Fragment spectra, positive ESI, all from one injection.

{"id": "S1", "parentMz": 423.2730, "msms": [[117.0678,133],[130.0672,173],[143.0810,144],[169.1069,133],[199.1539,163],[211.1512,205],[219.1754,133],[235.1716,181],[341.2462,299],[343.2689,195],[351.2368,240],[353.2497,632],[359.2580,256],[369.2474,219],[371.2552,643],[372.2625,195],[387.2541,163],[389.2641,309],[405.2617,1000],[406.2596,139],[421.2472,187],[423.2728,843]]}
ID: Ion formula C24H39O6+; adduct and structure open. It comes off at 335 s.

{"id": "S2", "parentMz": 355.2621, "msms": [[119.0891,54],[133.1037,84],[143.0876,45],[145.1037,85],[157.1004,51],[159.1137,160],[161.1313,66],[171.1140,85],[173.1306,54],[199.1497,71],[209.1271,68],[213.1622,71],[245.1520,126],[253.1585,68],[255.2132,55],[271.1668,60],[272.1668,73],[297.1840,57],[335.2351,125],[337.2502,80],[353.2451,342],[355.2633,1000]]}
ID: Ion formula C24H35O2+; adduct and structure open. This scan alone may not settle the call. It comes off at 322 s.

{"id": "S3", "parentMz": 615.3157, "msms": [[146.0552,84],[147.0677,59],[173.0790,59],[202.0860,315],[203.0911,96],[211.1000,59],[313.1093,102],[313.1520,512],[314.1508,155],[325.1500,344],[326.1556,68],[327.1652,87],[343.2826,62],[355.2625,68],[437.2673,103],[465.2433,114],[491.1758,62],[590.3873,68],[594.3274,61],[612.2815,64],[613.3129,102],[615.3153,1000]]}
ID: Likely formula C33H44N4O6 ([M+Na]+, ion C33H44N4NaO6+). Likely class: Tetrapyrroles and derivatives. Confidence 0.75. It comes off at 352 s.
Candidates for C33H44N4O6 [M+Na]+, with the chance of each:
Urobilinogen, CCC1=C(C)C(Cc2[nH]c(Cc3[nH]c(CC4NC(=O)C(C)=C4CC)c(C)c3CCC(=O)O)c(CCC(=O)O)c2C)NC1=O: 47%
none of these: 53%
Peaks:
615.3153 C33H44N4NaO6+ (precursor)
343.2826 C19H36N4Na+
211.1000 C14H13NO+•
202.0860 C12H12NO2+
147.0677 C7H7N4+

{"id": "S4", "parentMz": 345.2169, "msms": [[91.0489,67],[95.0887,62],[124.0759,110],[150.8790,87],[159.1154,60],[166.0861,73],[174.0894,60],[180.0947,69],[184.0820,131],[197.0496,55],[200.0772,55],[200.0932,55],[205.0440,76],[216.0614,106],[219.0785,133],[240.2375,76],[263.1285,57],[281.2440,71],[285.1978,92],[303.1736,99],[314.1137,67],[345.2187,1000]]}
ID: Ion formula C20H29N2O3+; adduct and structure open. This scan alone may not settle the call. It comes off at 354 s.

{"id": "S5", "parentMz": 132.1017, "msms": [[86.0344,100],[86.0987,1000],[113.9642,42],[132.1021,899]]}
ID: Ion formula C6H14NO2+; adduct and structure open. It comes off at 363 s.

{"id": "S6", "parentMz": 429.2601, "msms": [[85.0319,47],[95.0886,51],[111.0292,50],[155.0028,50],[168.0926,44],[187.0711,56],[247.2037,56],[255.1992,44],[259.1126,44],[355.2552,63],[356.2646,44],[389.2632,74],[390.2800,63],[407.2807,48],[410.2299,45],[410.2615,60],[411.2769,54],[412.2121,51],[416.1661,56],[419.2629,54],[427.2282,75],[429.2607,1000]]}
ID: Best ion formula, uncertain: C24H38NaO5+. This scan alone may not settle the call. It comes off at 336 s.

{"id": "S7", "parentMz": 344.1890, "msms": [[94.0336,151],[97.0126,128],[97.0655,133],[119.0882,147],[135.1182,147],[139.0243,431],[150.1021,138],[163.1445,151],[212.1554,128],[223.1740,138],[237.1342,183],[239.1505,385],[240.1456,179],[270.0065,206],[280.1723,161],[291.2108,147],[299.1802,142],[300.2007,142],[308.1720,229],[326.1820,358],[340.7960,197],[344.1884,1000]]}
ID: Ion formula C17H30NO4S+; adduct and structure open. This scan alone may not settle the call. It comes off at 332 s.

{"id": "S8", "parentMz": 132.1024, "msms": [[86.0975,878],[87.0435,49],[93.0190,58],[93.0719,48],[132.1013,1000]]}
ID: Likely formula C6H13NO2 ([M+H]+, ion C6H14NO2+). Likely class: Carboxylic acids and derivatives. This scan alone may not settle the call. Confidence 0.86. It comes off at 331 s.
Candidates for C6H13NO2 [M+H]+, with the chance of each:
Leucine, CC(C)CC(N)C(=O)O: 19%
Isoleucine, CCC(C)C(N)C(=O)O: 4%
none of these: 77%
Peaks:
132.1013 C6H14NO2+ (precursor)
87.0435 C4H7O2+
86.0975 C5H12N+

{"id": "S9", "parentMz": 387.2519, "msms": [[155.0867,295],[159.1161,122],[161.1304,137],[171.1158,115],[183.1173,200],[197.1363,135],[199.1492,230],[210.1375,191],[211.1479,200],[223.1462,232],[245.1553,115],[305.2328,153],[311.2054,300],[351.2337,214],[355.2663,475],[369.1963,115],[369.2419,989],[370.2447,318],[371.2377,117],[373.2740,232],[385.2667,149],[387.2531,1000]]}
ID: Ion formula C24H35O4+; adduct and structure open. It comes off at 354 s.

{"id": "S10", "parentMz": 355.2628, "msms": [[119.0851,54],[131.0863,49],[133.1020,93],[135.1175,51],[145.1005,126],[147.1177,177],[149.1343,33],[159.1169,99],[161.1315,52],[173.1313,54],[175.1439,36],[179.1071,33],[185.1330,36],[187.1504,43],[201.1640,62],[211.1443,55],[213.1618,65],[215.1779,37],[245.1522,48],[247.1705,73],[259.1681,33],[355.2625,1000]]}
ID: Ion formula C24H35O2+; adduct and structure open. It comes off at 355 s.

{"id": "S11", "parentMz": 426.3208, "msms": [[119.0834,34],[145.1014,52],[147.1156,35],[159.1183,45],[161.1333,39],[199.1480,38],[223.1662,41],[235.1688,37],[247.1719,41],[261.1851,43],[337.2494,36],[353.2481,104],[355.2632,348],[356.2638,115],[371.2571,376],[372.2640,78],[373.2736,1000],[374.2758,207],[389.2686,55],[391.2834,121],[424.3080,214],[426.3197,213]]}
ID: Likely formula C24H40O5 ([M+NH4]+, ion C24H44NO5+). Likely class: Steroids and steroid derivatives. This scan alone may not settle the call. Confidence 0.83. It comes off at 341 s.
Candidates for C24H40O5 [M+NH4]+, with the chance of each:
cholic acid, CC(CCC(=O)O)C1CCC2C3C(O)CC4CC(O)CCC4(C)C3CC(O)C12C: 9%
1,3,12-Trihydroxycholan-24-oic acid, CC(CCC(=O)O)C1CCC2C3CCC4CC(O)CC(O)C4(C)C3CC(O)C12C: 5%
1beta,3alpha,7alpha-Trihydroxy-5beta-cholan-24-oic Acid, CC(CCC(=O)O)C1CCC2C3C(O)CC4CC(O)CC(O)C4(C)C3CCC12C: 4%
avicholic acid, CC(CCC(=O)O)C1C(O)CC2C3C(O)CC4CC(O)CCC4(C)C3CCC21C: 3%
none of these: 79%
Peaks:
426.3197 C24H44NO5+ (precursor)
391.2834 C24H39O4+
373.2736 C24H37O3+
355.2632 C24H35O2+
145.1014 C11H13+

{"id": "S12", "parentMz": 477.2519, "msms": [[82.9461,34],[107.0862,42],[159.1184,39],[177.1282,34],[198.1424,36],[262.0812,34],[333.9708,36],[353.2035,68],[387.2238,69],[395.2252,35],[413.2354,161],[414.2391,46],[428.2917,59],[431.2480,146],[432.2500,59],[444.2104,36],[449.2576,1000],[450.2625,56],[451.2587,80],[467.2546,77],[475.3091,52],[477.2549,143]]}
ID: Precursor loses CO to 449.2576, CH2O2 to 431.2480, CH2O2 + H2O to 413.2354. It comes off at 358 s.

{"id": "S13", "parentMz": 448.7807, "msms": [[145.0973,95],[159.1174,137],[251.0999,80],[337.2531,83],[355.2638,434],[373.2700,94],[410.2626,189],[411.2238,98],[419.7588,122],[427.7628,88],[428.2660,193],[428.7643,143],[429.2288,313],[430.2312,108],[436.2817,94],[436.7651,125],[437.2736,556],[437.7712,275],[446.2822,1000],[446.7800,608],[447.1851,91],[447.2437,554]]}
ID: Low-mass fragments fit 159.1174 C12H15+, 145.0973 C6H13N2O2+. It comes off at 326 s.

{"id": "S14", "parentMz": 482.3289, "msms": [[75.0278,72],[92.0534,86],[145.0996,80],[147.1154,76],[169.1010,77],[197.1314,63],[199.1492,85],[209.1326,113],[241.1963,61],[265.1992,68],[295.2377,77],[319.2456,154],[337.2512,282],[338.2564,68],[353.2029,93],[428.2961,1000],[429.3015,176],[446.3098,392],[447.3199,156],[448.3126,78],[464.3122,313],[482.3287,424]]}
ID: Tentatively CSCCNC(=O)CCC(C)C1CCC2C3C(O)CC4CC(O)CCC4(C)C3CC(O)C12C or a related isomer (C27H47NO4S, [M+H]+). Likely class: Steroids and steroid derivatives. Confidence 0.52. It comes off at 360 s.
Candidates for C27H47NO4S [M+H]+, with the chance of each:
CSCCNC(=O)CCC(C)C1CCC2C3C(O)CC4CC(O)CCC4(C)C3CC(O)C12C: 41%
CSCCNC(=O)CCC(C)C1CCC2C3C(O)C(O)C4CC(O)CCC4(C)C3CCC12C: 12%
none of these: 47%
Peaks:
482.3287 C27H48NO4S+ (precursor)
447.3199 C27H45NO2S+•
446.3098 C27H44NO2S+
337.2512 C24H33O+
319.2456 C21H35S+
265.1992 C17H29S+
241.1963 C18H25+
209.1326 C16H17+
199.1492 C15H19+
169.1010 C13H13+
92.0534 C3H10NS+

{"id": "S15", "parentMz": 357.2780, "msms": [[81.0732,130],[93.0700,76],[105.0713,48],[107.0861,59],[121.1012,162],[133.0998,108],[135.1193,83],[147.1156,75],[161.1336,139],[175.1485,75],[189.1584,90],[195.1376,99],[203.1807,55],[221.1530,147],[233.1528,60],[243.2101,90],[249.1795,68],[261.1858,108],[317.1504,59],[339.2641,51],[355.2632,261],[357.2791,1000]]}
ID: Ion formula C24H37O2+; adduct and structure open. It comes off at 360 s.

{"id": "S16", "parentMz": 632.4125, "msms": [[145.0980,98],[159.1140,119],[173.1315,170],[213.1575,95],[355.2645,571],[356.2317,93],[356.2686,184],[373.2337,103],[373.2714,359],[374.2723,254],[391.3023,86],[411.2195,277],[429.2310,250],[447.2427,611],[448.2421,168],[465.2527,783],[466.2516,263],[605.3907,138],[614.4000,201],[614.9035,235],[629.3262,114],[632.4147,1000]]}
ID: Best ion formula, uncertain: C36H58NO8+. This scan alone may not settle the call. It comes off at 311 s.

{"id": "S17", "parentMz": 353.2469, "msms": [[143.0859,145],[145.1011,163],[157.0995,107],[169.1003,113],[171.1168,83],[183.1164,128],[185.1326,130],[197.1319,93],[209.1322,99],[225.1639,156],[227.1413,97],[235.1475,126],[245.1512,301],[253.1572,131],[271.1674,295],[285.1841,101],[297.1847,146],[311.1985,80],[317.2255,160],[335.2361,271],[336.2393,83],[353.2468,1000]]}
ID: Ion formula C24H33O2+; adduct and structure open. Likely class: Steroids and steroid derivatives. Confidence 1.00. It comes off at 317 s.
Peaks:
353.2468 C24H33O2+ (precursor)
335.2361 C24H31O+
317.2255 C24H29+
297.1847 C20H25O2+
285.1841 C19H25O2+
235.1475 C18H19+
225.1639 C17H21+
209.1322 C16H17+
197.1319 C15H17+
185.1326 C14H17+
183.1164 C14H15+
171.1168 C13H15+
145.1011 C11H13+
143.0859 C11H11+

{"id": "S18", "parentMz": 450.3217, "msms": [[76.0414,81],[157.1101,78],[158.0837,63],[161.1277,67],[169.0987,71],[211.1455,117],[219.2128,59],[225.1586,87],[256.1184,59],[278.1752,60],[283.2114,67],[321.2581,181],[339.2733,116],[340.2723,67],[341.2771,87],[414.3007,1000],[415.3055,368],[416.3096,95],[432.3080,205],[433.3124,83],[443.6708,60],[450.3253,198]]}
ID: Tentatively glycodeoxycholic acid, CC(CCC(=O)NCC(=O)O)C1CCC2C3CCC4CC(O)CCC4(C)C3CC(O)C12C (C26H43NO5, [M+H]+). Likely class: Steroids and steroid derivatives. This scan alone may not settle the call. Confidence 0.54. It comes off at 361 s.
Candidates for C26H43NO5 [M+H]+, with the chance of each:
glycodeoxycholic acid, CC(CCC(=O)NCC(=O)O)C1CCC2C3CCC4CC(O)CCC4(C)C3CC(O)C12C: 54%
Glycohyodeoxycholic acid, CC(CCC(=O)NCC(=O)O)C1CCC2C3CC(O)C4CC(O)CCC4(C)C3CCC12C: 7%
CC(CCC(=O)NCC(=O)O)C1CCC2C3C(O)CC4C(O)CCCC4(C)C3CCC12C: 4%
none of these: 35%
Peaks:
450.3253 C26H44NO5+ (precursor)
414.3007 C26H40NO3+
321.2581 C24H33+
278.1752 C16H24NO3+
256.1184 C12H18NO5+

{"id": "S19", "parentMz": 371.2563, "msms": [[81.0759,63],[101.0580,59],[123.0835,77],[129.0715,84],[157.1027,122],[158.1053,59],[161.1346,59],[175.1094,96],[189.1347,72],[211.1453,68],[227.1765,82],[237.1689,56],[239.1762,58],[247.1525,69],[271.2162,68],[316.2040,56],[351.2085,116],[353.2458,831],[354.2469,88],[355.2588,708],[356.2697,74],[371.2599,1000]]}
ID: Ion formula C24H35O3+; adduct and structure open. This scan alone may not settle the call. It comes off at 335 s.

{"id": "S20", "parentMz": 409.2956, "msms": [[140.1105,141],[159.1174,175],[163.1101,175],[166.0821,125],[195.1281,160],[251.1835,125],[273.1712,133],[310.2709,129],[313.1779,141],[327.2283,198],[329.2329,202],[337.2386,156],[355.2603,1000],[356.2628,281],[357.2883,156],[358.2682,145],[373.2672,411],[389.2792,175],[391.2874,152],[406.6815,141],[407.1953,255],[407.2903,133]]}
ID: Best ion formula, uncertain: C24H41O5+. Much of the strong signal is not assigned to this ion. It comes off at 353 s.

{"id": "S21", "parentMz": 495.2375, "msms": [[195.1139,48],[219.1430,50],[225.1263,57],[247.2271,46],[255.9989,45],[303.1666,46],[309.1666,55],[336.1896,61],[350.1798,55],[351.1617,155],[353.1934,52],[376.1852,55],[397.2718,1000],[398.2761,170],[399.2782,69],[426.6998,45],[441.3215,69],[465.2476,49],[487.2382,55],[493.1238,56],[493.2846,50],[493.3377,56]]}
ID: Likely formula C24H40O7S ([M+Na]+, ion C24H40NaO7S+). Confidence 0.72. It comes off at 339 s.
Peaks:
397.2718 C24H38NaO3+
247.2271 C14H31O3+
225.1263 C14H18NaO+
219.1430 C11H23O2S+

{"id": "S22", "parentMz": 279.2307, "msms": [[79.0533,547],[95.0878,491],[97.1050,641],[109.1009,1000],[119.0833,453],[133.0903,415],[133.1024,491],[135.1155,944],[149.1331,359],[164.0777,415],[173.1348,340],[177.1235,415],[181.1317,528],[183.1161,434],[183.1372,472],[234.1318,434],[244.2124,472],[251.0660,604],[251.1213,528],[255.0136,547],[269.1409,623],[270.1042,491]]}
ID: Low-mass fragments fit 149.1331 C11H17+, 109.1009 C8H13+. It comes off at 333 s.

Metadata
Organism or sample type: Mus musculus
Mass spectrometer: maXis
Preparation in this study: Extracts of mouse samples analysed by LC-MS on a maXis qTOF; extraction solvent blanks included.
Project: Steatohepatitis progresses to cancer via immunosuppression of HCC
Keywords: HCC, NAFLD, NASH
